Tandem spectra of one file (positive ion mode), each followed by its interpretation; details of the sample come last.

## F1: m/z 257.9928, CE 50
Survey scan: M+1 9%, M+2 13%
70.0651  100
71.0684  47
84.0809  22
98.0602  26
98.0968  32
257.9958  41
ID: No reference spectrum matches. Formula: undetermined. RT 7.5 min.

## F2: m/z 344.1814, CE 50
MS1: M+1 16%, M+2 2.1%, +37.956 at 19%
70.0650  100 = C4H8N+
72.0807  12 = C4H10N+
148.0605  3
169.1335  19 = C9H17N2O+
197.1283  3
247.1295  3
ID: Likely Pro-Val-Glu, CC(C)C(NC(=O)C1CCCN1)C(=O)NC(CCC(=O)O)C(=O)O or a close isomer (C15H25N3O6, [M+H]+). RT 7.5 min.
Chance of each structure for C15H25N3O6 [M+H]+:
  0.73 Pro-Val-Glu, CC(C)C(NC(=O)C1CCCN1)C(=O)NC(CCC(=O)O)C(=O)O
  0.27 something else

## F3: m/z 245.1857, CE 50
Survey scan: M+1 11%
58.0652  3
69.0699  8 = C5H9+
70.0650  9 = C4H8N+
86.0964  100 = C5H12N+
120.0807  3
181.0969  2
ID: [M+H]+ of C12H24N2O3; a weak lead is H-Leu-Ile-OH, CCC(C)C(NC(=O)C(N)CC(C)C)C(=O)O or something close to it. Class: Carboxylic acids and derivatives. RT 7.5 min.

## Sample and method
Organism or sample type: Escherichia coli
Mass spectrometer: Thermo Orbitrap Exploris 240
Time: 2 h
Strain: clinical isolate
Dose: 4x MIC
Material: culture supernatant
Title: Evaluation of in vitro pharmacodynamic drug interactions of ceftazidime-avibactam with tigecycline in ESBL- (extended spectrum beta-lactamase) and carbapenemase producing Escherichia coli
